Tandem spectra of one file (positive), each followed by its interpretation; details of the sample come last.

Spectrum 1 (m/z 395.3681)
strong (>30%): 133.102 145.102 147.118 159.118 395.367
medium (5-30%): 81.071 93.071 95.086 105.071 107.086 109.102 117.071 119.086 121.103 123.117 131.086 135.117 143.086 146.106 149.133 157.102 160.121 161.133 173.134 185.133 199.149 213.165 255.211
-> Tentative composition C29H47+. Confidence 0.88. RT = 556 s.
Ranked candidates: Ikshusterol, CCC(CCC(C)C1CCC2C3C(O)C=C4CC(O)CCC4(C)C3CCC12C)C(C)C as [M+H-2H2O]+ 19%; Stigmast-4-ene-3,6-diol, CCC(CCC(C)C1CCC2C3CC(O)C4=CC(O)CCC4(C)C3CCC12C)C(C)C as [M+H-2H2O]+ 4%; CCC(CCC(C)C1CCC2C3C=CC4=CC=CCC4(C)C3CCC12C)C(C)C as [M+H]+ 4%; none of these 73%
Assigned peaks: m/z 395.367 precursor; m/z 255.211 C19H27+; m/z 213.165 C16H21+; m/z 199.149 C15H19+; m/z 185.133 C14H17+; m/z 173.134 C13H17+; m/z 161.133 C12H17+; m/z 159.118 C12H15+; m/z 157.102 C12H13+; m/z 149.133 C11H17+; m/z 147.118 C11H15+; m/z 145.102 C11H13+; m/z 143.086 C11H11+; m/z 135.117 C10H15+; m/z 133.102 C10H13+; m/z 131.086 C10H11+; m/z 123.117 C9H15+; m/z 121.103 C9H13+; m/z 119.086 C9H11+; m/z 117.071 C9H9+; m/z 109.102 C8H13+; m/z 107.086 C8H11+; m/z 105.071 C8H9+; m/z 95.086 C7H11+; m/z 93.071 C7H9+; m/z 81.071 C6H9+

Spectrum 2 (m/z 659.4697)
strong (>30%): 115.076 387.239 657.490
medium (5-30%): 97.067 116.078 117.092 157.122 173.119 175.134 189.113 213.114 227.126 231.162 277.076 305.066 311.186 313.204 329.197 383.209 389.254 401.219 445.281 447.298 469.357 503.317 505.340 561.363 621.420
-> Low-mass fragments fit 97.067 C6H9O+. No formula scored well. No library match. RT = 536 s

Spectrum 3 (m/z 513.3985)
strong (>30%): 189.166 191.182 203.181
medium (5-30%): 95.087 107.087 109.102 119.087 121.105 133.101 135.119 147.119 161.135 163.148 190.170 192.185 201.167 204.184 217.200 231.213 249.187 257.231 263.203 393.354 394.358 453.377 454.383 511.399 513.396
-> Tentative composition C33H53O4+. Likely class: Prenol lipids. Confidence 0.78. RT = 534 s.
Assigned peaks: m/z 513.396 precursor; m/z 453.377 C31H49O2+ (C2H4O2 lost); m/z 393.354 C29H45+; m/z 263.203 C17H27O2+; m/z 249.187 C16H25O2+; m/z 231.213 C17H27+; m/z 203.181 C15H23+; m/z 201.167 C15H21+; m/z 191.182 C14H23+; m/z 189.166 C14H21+; m/z 163.148 C12H19+; m/z 161.135 C12H17+; m/z 147.119 C11H15+; m/z 135.119 C10H15+; m/z 133.101 C10H13+; m/z 119.087 C9H11+; m/z 109.102 C8H13+; m/z 107.087 C8H11+; m/z 95.087 C7H11+

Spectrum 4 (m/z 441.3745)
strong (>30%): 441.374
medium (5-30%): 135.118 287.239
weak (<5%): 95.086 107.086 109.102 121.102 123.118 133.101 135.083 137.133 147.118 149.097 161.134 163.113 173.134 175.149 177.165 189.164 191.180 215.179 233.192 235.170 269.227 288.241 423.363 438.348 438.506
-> C30H49O2+; most likely C30H48O2 as [M+H]+. No structure assigned. Likely class: Prenol lipids. This scan alone may not settle the call. Confidence 0.91. RT = 538 s.
Ranked candidates for C30H48O2 [M+H]+: 11-oxo-alpha-amyrin, CC1CCC2(C)CCC3(C)C(=CC(=O)C4C5(C)CCC(O)C(C)(C)C5CCC43C)C2C1C 26%; 11-oxo-beta-amyrin, CC1(C)CCC2(C)CCC3(C)C(=CC(=O)C4C5(C)CCC(O)C(C)(C)C5CCC43C)C2C1 18%; none of these 56%
Assigned peaks: m/z 441.374 precursor; m/z 423.363 C30H47O+ (H2O lost); m/z 287.239 C20H31O+; m/z 269.227 C20H29+; m/z 235.170 C15H23O2+; m/z 233.192 C16H25O+; m/z 215.179 C16H23+; m/z 191.180 C14H23+; m/z 189.164 C14H21+; m/z 177.165 C13H21+; m/z 175.149 C13H19+; m/z 173.134 C13H17+; m/z 163.113 C11H15O+; m/z 161.134 C12H17+; m/z 149.097 C10H13O+; m/z 147.118 C11H15+; m/z 137.133 C10H17+; m/z 135.118 C10H15+; m/z 135.083 C9H11O+; m/z 133.101 C10H13+; m/z 123.118 C9H15+; m/z 121.102 C9H13+; m/z 109.102 C8H13+; m/z 107.086 C8H11+; m/z 95.086 C7H11+

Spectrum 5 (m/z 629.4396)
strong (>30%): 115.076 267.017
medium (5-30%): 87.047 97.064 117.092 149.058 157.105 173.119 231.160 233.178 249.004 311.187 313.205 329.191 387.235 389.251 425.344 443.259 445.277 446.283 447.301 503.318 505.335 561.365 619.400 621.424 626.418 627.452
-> Tentative composition C36H62NaO7+. This scan alone may not settle the call. Confidence 0.72. RT = 524 s.
Assigned peaks: m/z 313.205 C17H29O5+; m/z 233.178 C12H25O4+; m/z 231.160 C12H23O4+; m/z 173.119 C9H17O3+; m/z 149.058 C7H10NaO2+; m/z 117.092 C6H13O2+; m/z 115.076 C6H11O2+

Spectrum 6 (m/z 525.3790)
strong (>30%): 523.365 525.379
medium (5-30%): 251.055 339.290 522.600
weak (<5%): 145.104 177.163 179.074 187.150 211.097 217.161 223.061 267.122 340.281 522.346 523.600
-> C28H54NaO7+; most likely C28H54O7 as [M+Na]+. No structure assigned. RT = 516 s

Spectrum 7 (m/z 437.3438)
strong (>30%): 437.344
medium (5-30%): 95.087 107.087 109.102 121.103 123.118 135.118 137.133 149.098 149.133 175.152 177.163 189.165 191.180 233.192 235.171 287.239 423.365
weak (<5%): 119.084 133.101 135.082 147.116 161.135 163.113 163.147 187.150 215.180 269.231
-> C30H45O2+; most likely C30H44O2 as [M+H]+. No structure assigned. This scan alone may not settle the call. Confidence 0.70. RT = 537 s.
Ranked candidates for C30H44O2 [M+H]+: CC1CCC2(C)CCC3(C)C(=CC(=O)C4C5(C)C=CC(=O)C(C)(C)C5CCC43C)C2C1C (in silico) 10%; CC1(C)CCC2(C)CCC3(C)C(=CC(=O)C4C5(C)C=CC(=O)C(C)(C)C5CCC43C)C2C1 (in silico) 9%; none of these 81%
Assigned peaks: m/z 437.344 precursor; m/z 287.239 C20H31O+; m/z 269.231 C20H29+; m/z 235.171 C15H23O2+; m/z 233.192 C16H25O+; m/z 215.180 C16H23+; m/z 191.180 C14H23+; m/z 189.165 C14H21+; m/z 187.150 C14H19+; m/z 177.163 C13H21+; m/z 163.147 C12H19+; m/z 163.113 C11H15O+; m/z 161.135 C12H17+; m/z 149.133 C11H17+; m/z 149.098 C10H13O+; m/z 147.116 C11H15+; m/z 137.133 C10H17+; m/z 135.118 C10H15+; m/z 135.082 C9H11O+; m/z 133.101 C10H13+; m/z 123.118 C9H15+; m/z 121.103 C9H13+; m/z 119.084 C9H11+; m/z 109.102 C8H13+; m/z 107.087 C8H11+; m/z 95.087 C7H11+

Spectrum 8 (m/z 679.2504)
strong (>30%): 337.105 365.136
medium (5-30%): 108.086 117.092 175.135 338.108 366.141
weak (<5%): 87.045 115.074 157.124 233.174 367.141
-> Ranked ion formulas (unconfirmed): C29H43O18+, score 0.13; C40H39O10+, score 0.09. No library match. RT = 541 s

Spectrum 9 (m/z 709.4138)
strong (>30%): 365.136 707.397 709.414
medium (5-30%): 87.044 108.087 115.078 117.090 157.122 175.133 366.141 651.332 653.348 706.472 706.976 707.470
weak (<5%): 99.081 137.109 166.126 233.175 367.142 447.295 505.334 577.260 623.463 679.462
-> Low-mass fragments fit 115.078 C6H11O2+, 87.044 C4H7O2+. No formula scored well. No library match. RT = 562 s

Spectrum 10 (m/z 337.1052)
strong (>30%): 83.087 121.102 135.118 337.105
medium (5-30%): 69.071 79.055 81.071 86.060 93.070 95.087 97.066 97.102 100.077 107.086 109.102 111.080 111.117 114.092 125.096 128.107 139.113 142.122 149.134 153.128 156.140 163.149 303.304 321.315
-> Tentative composition C18H18NaO5+. This scan alone may not settle the call. Confidence 0.77. RT = 553 s.
Assigned peaks: m/z 337.105 precursor; m/z 135.118 C10H15+; m/z 121.102 C9H13+; m/z 109.102 C8H13+; m/z 107.086 C8H11+; m/z 97.102 C7H13+; m/z 97.066 C6H9O+; m/z 95.087 C7H11+; m/z 83.087 C6H11+; m/z 81.071 C6H9+; m/z 79.055 C6H7+; m/z 69.071 C5H9+

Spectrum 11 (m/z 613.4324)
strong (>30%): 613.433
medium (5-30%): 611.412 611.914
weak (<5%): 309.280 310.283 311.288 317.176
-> Composition C32H62NaO9+; not identified further. This ion alone may not settle the call. RT = 513 s

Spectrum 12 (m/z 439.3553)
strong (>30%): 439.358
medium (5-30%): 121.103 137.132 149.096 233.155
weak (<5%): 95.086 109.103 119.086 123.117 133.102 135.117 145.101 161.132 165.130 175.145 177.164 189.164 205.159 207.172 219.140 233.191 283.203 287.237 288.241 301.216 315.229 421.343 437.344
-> C30H47O2+; most likely C30H46O2 as [M+H]+. No structure assigned. Likely class: Prenol lipids. This scan alone may not settle the call. Confidence 0.88. RT = 547 s.
Ranked candidates for C30H46O2 [M+H]+: CC1(CO)CCC2(C)CCC3(C)C(=CC(=O)C4C5(C)CC=CC(C)(C)C5CCC43C)C2C1 6%; CC1CCC2(C)CCC3(C)C(=CC(=O)C4C5(C)CCC(=O)C(C)(C)C5CCC43C)C2C1C 5%; Olean-12-ene-3,11-dione, CC1(C)CCC2(C)CCC3(C)C(=CC(=O)C4C5(C)CCC(=O)C(C)(C)C5CCC43C)C2C1 5%; none of these 84%
Assigned peaks: m/z 439.358 precursor; m/z 301.216 C20H29O2+; m/z 287.237 C20H31O+; m/z 233.191 C16H25O+; m/z 233.155 C15H21O2+; m/z 219.140 C14H19O2+; m/z 205.159 C14H21O+; m/z 189.164 C14H21+; m/z 177.164 C13H21+; m/z 165.130 C11H17O+; m/z 161.132 C12H17+; m/z 149.096 C10H13O+; m/z 145.101 C11H13+; m/z 137.132 C10H17+; m/z 135.117 C10H15+; m/z 133.102 C10H13+; m/z 123.117 C9H15+; m/z 121.103 C9H13+; m/z 119.086 C9H11+; m/z 109.103 C8H13+; m/z 95.086 C7H11+

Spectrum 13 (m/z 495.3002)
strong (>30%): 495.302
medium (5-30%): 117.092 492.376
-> Composition C29H45NaO3P+; not identified further. This ion alone may not settle the call. RT = 561 s

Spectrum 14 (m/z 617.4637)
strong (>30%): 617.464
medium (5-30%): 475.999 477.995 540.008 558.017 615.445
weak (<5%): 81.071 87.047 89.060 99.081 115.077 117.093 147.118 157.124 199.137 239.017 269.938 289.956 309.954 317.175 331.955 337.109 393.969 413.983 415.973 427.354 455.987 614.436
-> Low-mass fragments fit 89.060 C4H9O2+, 81.071 C6H9+. No formula scored well. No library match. RT = 526 s

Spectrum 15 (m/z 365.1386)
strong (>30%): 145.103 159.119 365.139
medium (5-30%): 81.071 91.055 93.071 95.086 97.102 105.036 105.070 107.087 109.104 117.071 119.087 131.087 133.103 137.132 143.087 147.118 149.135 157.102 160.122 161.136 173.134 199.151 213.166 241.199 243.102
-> [M+Na]+ of C20H22O5; a weak lead is Di(propylene glycol) dibenzoate, CC(COCC(C)OC(=O)c1ccccc1)OC(=O)c1ccccc1 or something close to it. This ion alone may not settle the call. Confidence 0.64. RT = 525 s.
Assigned peaks: m/z 365.139 precursor; m/z 213.166 C16H21+; m/z 199.151 C15H19+; m/z 173.134 C13H17+; m/z 159.119 C12H15+; m/z 157.102 C12H13+; m/z 147.118 C11H15+; m/z 145.103 C11H13+; m/z 143.087 C11H11+; m/z 133.103 C10H13+; m/z 131.087 C10H11+; m/z 119.087 C9H11+; m/z 117.071 C9H9+; m/z 107.087 C8H11+; m/z 105.070 C8H9+; m/z 105.036 C7H5O+; m/z 97.102 C7H13+; m/z 95.086 C7H11+; m/z 93.071 C7H9+; m/z 91.055 C7H7+; m/z 81.071 C6H9+

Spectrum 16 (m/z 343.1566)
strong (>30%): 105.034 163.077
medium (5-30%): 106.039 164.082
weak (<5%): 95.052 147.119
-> Tentatively Di(propylene glycol) dibenzoate, CC(COCC(C)OC(=O)c1ccccc1)OC(=O)c1ccccc1 (C20H22O5, [M+H]+). Likely class: Benzene and substituted derivatives. Confidence 0.61. RT = 521 s.
Ranked candidates for C20H22O5 [M+H]+: Di(propylene glycol) dibenzoate, CC(COCC(C)OC(=O)c1ccccc1)OC(=O)c1ccccc1 61%; 2-(2-benzoyloxypropoxy)propyl benzoate, CC(COC(=O)c1ccccc1)OCC(C)OC(=O)c1ccccc1 11%; 3-(3-benzoyloxypropoxy)propyl benzoate, O=C(OCCCOCCCOC(=O)c1ccccc1)c1ccccc1 10%; 2-(1-benzoyloxypropan-2-yloxy)propyl benzoate, CC(COC(=O)c1ccccc1)OC(C)COC(=O)c1ccccc1 9%; none of these 9%
Assigned peaks: m/z 163.077 C10H11O2+; m/z 105.034 C7H5O+

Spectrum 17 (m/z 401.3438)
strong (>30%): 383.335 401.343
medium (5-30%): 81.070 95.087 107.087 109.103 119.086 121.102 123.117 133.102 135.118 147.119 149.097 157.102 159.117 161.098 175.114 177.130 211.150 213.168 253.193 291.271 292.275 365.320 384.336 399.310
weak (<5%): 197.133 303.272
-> C27H45O2+; most likely C27H44O2 as [M+H]+. No structure assigned. Likely class: Steroids and steroid derivatives. This scan alone may not settle the call. Confidence 0.79. RT = 538 s.
Ranked candidates for C27H44O2 [M+H]+: 7-Oxocholesterol, CC(C)CCCC(C)C1CCC2C3C(=O)C=C4CC(O)CCC4(C)C3CCC12C 37%; 5.alpha.Cholest-7-ene-3.beta.ol-6-one, CC(C)CCCC(C)C1CCC2C3=CC(=O)C4CC(O)CCC4(C)C3CCC21C 7%; C=C1CCC(O)CC1=CC=C1CC(O)CC2(C)C1CCC2C(C)CCCC(C)C 6%; CC(C)CCCC(C)C1CCC2C3=C(C(=O)CC21C)C1(C)CCC(O)CC1CC3 5%; Colestolone, CC(C)CCCC(C)C1CC(=O)C2=C3CCC4CC(O)CCC4(C)C3CCC21C 5%; none of these 40%
Assigned peaks: m/z 401.343 precursor; m/z 383.335 C27H43O+ (H2O lost); m/z 365.320 C27H41+ (2 H2O lost); m/z 303.272 C21H35O+ (C6H10O lost); m/z 291.271 C20H35O+; m/z 211.150 C16H19+; m/z 197.133 C15H17+; m/z 175.114 C12H15O+; m/z 161.098 C11H13O+; m/z 159.117 C12H15+; m/z 157.102 C12H13+; m/z 149.097 C10H13O+; m/z 147.119 C11H15+; m/z 135.118 C10H15+; m/z 133.102 C10H13+; m/z 123.117 C9H15+; m/z 121.102 C9H13+; m/z 119.086 C9H11+; m/z 109.103 C8H13+; m/z 107.087 C8H11+; m/z 95.087 C7H11+; m/z 81.070 C6H9+

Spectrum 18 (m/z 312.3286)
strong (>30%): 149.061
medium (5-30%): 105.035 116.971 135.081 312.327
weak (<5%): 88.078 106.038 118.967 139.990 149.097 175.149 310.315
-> Composition C20H42NO+; not identified further. This scan alone may not settle the call. Some main peaks are unassigned, so the spectrum may be mixed. RT = 536 s

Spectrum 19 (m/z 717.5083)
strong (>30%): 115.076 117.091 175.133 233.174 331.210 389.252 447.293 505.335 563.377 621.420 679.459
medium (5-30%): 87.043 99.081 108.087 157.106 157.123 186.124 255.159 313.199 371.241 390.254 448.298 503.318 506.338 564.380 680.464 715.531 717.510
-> Low-mass fragments fit 87.043 C4H7O2+. Ranked ion formulas (unconfirmed): C39H74O9P+, score 0.39; C46H69O6+, score 0.10. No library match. RT = 553 s

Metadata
Sample origin: Homo sapiens
Instrument: maXis
Preparation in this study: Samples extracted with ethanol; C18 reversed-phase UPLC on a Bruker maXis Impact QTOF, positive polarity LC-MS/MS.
This injection: method: C18 RP-UPLC maXis Impact positive mode; material: oral cavity swab; clinical group: healthy late preterm infant
Tags: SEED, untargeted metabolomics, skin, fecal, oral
